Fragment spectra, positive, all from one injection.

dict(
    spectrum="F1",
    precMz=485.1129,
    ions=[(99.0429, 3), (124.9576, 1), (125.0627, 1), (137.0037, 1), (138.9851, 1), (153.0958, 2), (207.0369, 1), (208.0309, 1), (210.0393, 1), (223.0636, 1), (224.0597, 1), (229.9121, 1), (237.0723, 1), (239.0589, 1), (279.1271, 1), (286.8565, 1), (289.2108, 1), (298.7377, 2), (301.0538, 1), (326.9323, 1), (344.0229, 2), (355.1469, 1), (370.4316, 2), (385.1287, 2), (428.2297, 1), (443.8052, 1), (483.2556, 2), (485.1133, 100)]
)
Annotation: Composition C23H21F3N2NaO3S+; not identified further. This ion alone may not settle the call. (p = 0.90). tR 9.0 min.
Fragment ions: m/z 125.0627 C7H8FN+•; m/z 223.0636 C12H9FN2Na+; m/z 301.0538 C17H8F2N2Na+; m/z 355.1469 C20H20FN2O3+; m/z 485.1133 C23H21F3N2NaO3S+ (precursor)

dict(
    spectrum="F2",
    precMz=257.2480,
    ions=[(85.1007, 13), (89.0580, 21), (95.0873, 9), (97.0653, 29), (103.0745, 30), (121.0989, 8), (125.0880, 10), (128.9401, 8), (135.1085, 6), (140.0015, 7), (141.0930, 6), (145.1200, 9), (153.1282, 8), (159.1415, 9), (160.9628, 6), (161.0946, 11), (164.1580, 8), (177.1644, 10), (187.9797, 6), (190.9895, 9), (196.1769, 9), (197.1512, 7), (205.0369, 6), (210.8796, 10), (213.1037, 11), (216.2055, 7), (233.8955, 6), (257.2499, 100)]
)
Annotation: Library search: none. No confident formula. Low-mass fragments fit 85.1007 C6H13+. tR 10.0 min.

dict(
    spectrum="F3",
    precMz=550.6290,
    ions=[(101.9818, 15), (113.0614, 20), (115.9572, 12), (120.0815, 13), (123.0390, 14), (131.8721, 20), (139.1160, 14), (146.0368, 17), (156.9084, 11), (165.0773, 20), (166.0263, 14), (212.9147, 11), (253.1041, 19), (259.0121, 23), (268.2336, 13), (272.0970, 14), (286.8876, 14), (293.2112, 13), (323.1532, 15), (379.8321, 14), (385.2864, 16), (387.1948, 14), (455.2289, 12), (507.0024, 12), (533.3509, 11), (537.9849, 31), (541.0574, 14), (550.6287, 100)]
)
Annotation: Best ion formula, uncertain: C38H80N+. Much of the strong signal is not assigned to this ion. tR 9.4 min.

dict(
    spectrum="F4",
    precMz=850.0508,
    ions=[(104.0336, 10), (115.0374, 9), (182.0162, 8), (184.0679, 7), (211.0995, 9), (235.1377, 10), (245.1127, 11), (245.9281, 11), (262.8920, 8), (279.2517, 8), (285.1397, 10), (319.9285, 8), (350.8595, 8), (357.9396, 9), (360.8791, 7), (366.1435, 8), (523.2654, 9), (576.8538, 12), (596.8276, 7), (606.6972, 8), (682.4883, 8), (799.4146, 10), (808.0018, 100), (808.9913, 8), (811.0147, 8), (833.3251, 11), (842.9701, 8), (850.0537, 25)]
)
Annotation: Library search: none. No confident formula. Losses from the precursor: C3H6 to 808.0018. Low-mass fragments fit 104.0336 C3H6NO3+. tR 9.1 min.

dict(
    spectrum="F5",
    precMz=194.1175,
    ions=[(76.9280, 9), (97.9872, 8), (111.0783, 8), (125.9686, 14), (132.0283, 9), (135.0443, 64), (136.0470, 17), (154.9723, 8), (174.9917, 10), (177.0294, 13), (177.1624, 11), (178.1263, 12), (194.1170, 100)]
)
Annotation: Best ion formula, uncertain: C11H16NO2+. tR 9.4 min.

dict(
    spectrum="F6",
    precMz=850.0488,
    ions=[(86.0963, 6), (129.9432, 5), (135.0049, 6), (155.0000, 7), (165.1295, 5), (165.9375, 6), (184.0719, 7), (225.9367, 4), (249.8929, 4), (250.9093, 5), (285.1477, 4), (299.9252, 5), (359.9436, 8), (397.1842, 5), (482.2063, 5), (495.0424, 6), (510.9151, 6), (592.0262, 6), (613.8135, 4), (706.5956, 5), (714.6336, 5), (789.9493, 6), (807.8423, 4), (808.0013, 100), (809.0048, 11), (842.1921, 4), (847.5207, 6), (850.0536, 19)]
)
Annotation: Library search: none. No confident formula. Losses from the precursor: C3H6 to 808.0013. Low-mass fragments fit 86.0963 C5H12N+. tR 8.9 min.

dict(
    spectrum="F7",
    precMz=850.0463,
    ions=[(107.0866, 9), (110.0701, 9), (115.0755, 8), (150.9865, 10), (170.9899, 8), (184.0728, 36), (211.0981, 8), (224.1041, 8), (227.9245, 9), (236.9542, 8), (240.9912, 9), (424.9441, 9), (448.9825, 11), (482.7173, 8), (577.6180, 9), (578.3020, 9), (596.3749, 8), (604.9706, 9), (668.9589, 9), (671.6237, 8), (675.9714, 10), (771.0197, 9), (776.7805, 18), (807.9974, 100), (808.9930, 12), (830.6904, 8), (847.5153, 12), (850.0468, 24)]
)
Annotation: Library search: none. No confident formula. Losses from the precursor: C3H6 to 807.9974. Low-mass fragments fit 115.0755 C6H11O2+. tR 10.0 min.

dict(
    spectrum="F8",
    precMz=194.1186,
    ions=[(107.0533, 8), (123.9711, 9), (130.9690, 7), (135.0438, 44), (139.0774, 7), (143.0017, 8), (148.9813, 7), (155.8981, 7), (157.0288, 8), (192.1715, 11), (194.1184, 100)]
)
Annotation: Best ion formula, uncertain: C11H16NO2+. This scan alone may not settle the call. tR 8.9 min.

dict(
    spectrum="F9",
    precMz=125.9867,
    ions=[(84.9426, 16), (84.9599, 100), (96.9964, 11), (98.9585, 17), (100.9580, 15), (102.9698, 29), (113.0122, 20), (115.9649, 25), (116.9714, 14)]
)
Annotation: Likely inorganic or metal-containing ion. This scan alone may not settle the call. (p = 0.77). tR 9.4 min.

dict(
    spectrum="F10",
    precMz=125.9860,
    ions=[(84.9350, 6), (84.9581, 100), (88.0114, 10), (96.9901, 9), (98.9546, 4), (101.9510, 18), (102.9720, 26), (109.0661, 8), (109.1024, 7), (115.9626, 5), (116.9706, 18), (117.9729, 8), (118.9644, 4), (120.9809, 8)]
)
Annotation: Likely inorganic or metal-containing ion. (p = 0.80). tR 9.4 min.

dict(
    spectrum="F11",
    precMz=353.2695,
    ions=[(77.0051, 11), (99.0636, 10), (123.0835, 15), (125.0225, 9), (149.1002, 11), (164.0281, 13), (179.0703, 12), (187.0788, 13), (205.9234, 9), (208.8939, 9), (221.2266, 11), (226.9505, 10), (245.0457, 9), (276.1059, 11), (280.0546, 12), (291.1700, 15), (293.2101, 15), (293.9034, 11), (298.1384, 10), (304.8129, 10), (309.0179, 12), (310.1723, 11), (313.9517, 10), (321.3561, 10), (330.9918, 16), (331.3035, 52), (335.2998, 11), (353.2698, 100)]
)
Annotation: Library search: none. No confident formula. Losses from the precursor: C5H8O4 to 221.2266. tR 9.3 min.

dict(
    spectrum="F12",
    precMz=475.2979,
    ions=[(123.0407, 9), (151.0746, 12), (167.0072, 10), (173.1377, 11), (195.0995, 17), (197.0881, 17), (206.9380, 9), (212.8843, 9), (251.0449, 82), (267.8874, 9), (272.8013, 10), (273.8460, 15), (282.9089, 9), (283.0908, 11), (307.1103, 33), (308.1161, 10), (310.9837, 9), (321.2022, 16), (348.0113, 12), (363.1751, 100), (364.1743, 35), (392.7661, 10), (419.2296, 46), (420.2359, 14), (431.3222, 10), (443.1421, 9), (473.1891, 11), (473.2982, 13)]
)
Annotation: Best ion formula, uncertain: C28H44O4P+. This scan alone may not settle the call. tR 9.4 min.

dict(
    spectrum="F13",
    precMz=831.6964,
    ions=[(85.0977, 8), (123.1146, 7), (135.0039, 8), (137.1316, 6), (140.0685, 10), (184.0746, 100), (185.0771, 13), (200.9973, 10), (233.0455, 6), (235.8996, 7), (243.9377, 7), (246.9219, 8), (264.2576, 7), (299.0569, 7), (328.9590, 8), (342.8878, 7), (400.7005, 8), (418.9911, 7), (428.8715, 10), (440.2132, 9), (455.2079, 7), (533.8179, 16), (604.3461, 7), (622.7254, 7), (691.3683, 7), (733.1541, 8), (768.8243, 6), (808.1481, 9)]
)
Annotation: C47H96N2O7P+; most likely C47H92NO7P as [M+NH4]+. No structure assigned. Class: Glycerophospholipids. (p = 0.74). tR 9.8 min.
Fragment ions: m/z 137.1316 C10H17+; m/z 184.0746 C12H10NO+

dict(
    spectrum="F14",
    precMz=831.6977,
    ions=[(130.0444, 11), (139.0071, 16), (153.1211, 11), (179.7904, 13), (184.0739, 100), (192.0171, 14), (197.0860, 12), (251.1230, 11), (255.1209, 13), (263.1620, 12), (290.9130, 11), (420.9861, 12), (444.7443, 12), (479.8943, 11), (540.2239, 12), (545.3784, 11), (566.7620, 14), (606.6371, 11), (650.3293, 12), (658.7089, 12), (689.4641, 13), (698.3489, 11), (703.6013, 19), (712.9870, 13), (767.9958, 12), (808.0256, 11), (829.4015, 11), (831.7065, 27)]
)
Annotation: Best ion formula, uncertain: C47H96N2O7P+. This scan alone may not settle the call. Much of the strong signal is not assigned to this ion. tR 9.7 min.

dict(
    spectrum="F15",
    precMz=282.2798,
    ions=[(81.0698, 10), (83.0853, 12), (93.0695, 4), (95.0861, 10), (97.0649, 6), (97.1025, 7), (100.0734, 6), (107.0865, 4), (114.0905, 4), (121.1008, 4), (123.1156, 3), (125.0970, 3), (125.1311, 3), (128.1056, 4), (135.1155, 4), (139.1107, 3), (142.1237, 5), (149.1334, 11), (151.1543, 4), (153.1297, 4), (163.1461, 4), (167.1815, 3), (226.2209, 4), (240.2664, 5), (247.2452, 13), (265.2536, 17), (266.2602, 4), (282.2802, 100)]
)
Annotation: Composition C18H36NO+; not identified further. tR 9.3 min.

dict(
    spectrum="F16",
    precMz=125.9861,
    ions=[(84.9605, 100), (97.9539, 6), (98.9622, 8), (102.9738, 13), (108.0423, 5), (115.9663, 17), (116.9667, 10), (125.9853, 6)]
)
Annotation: Probably not a sample metabolite as such: calcium adduct ion, CaC3H4NO2+. (p = 0.65). tR 8.9 min.

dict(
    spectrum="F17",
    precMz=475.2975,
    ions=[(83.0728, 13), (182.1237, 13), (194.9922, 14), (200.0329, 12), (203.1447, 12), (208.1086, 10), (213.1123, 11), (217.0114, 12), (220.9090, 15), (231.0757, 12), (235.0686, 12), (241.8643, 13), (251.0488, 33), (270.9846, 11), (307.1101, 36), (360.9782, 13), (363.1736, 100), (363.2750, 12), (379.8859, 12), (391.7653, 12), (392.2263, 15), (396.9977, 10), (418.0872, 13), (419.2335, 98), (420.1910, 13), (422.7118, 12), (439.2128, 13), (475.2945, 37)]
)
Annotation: Best ion formula, uncertain: C28H44O4P+. tR 9.5 min.

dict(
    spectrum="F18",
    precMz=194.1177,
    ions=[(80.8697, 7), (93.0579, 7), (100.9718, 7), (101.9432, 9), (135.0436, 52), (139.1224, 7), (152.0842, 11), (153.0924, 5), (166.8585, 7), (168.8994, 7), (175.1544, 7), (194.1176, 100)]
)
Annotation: C11H16NO2+; most likely C11H15NO2 as [M+H]+. No structure assigned. tR 8.9 min.

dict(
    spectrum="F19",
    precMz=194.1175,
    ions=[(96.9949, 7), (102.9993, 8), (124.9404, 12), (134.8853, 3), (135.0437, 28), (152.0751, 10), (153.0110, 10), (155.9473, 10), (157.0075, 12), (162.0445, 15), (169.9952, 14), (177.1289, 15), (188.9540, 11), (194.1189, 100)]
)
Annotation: Best ion formula, uncertain: C11H16NO2+. tR 8.9 min.

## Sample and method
Organism: Citrus sinensis
Acquired on: maXis 4G
Preparation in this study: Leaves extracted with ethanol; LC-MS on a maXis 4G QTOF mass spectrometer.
Material: leaf
Extract: ethanol
Method: maXis 4G LC-MS
Title: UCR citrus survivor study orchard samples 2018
